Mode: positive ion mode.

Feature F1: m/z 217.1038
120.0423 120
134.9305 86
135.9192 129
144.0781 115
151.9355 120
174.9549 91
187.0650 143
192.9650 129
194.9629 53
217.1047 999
Likely inorganic or metal-containing ion. A better scan would help confirm this. Retention 671 s.

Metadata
Organism: Mus musculus
Acquired on: maXis
Preparation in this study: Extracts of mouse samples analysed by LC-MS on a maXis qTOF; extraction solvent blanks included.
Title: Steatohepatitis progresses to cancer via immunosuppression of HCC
Keywords: HCC, NAFLD, NASH
